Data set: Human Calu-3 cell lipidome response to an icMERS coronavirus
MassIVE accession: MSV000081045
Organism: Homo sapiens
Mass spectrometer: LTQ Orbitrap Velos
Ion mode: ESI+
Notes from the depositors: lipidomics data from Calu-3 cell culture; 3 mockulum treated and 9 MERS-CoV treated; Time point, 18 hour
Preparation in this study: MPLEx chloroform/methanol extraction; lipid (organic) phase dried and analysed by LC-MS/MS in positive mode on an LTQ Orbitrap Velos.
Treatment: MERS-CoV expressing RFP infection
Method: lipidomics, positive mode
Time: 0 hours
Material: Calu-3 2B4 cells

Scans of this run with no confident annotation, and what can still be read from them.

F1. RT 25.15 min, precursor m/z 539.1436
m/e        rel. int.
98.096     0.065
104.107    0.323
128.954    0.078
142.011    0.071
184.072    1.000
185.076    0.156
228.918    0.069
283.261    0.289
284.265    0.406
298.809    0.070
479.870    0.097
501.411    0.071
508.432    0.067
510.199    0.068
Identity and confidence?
By mass alone: 104.107 C5H14NO+, 98.096 C6H12N+. No formula scored well. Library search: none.

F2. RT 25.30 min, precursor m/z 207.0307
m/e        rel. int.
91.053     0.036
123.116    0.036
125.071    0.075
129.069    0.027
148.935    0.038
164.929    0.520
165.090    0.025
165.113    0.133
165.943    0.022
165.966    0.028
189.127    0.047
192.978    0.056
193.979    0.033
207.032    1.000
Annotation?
By mass alone: 91.053 C7H7+. No formula scored well. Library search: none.

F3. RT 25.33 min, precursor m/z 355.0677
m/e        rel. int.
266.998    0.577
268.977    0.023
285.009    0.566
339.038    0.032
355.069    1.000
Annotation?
Likely siloxane background ion.

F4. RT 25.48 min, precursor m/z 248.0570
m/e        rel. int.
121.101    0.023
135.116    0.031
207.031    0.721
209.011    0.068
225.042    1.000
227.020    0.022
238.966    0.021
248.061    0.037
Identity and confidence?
Likely siloxane background ion.

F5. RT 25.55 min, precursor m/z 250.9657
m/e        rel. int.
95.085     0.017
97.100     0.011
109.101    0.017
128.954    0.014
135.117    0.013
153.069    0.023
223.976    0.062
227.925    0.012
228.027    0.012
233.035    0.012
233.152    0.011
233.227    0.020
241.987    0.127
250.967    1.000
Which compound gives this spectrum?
No formula scored well. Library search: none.

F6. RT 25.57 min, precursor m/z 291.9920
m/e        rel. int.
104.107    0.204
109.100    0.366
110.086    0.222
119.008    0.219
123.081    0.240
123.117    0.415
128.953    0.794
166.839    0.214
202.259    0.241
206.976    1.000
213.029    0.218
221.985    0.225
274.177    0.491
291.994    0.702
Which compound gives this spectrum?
No formula scored well. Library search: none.

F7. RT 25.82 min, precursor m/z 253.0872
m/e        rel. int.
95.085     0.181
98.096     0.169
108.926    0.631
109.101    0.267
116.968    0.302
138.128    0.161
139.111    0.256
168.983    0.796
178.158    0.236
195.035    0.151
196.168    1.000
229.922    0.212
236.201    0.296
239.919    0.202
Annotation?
By mass alone: 139.111 C9H15O+, 109.101 C8H13+, 95.085 C7H11+. No formula scored well. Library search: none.

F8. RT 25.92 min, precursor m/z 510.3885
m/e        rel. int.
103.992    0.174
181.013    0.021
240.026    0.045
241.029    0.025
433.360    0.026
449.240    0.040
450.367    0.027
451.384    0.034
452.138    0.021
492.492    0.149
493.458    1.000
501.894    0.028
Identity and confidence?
Tentative composition C26H57NO6P+. This scan alone may not settle the call. Much of the strong signal is not assigned to this ion.

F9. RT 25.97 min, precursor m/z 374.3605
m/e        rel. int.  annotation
118.086    0.030      C5H12NO2+
122.081    0.102      C4H12NO3+
312.325    0.012
326.340    0.333      C21H44NO+
327.344    0.130
356.351    0.050      C22H46NO2+
357.354    0.020
374.362    1.000      C22H48NO3+ (precursor)
Annotation?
Tentatively N,N-bis(2-hydroxyethyl)octadecan-1-amine oxide, CCCCCCCCCCCCCCCCCC[N+]([O-])(CCO)CCO or a related isomer (C22H47NO3, [M+H]+). Class: Organonitrogen compounds.
Ranked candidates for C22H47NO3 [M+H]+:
  N,N-bis(2-hydroxyethyl)octadecan-1-amine oxide, CCCCCCCCCCCCCCCCCC[N+]([O-])(CCO)CCO 0.38
  not listed 0.62

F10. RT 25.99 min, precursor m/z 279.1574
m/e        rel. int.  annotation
95.085     0.205      C7H11+
97.101     0.233      C7H13+
109.101    0.335      C8H13+
116.968    0.151
121.101    0.176      C9H13+
123.116    0.249      C9H15+
134.156    0.136
135.116    0.207      C10H15+
149.023    1.000      C8H5O3+
149.133    0.140      C11H17+
151.148    0.183      C11H19+
219.134    0.130
261.221    0.246
261.257    0.432
Annotation?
Ion C16H23O4+, likely [M+H]+ of C16H22O4; structure open. Class: Benzene and substituted derivatives.

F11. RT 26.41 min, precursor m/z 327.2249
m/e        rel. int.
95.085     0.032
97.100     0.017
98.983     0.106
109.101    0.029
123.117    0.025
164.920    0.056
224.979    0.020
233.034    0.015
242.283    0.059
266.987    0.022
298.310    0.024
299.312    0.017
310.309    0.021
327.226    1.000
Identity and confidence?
By mass alone: 123.117 C9H15+, 109.101 C8H13+, 97.100 C7H13+, 95.085 C7H11+. No formula scored well. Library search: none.

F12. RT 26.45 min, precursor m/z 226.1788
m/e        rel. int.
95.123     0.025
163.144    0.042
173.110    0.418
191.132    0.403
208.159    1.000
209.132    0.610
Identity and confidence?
The ion is C13H24NO2+. This scan alone may not settle the call. Much of the strong signal is not assigned to this ion.

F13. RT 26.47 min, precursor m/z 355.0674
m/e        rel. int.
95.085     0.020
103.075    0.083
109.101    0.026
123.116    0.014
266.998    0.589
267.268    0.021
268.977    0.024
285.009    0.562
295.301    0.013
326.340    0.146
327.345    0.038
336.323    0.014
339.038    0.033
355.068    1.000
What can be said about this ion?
Likely siloxane background ion.

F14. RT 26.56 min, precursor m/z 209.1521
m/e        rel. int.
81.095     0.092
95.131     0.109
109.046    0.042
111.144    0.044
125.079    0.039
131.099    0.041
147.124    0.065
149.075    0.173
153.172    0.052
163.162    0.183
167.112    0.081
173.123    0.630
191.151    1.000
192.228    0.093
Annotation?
Tentative composition C13H21O2+. Much of the strong signal is not assigned to this ion.

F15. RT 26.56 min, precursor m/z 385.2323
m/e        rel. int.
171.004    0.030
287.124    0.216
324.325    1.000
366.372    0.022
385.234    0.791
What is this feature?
The ion is C22H34NaO4+.
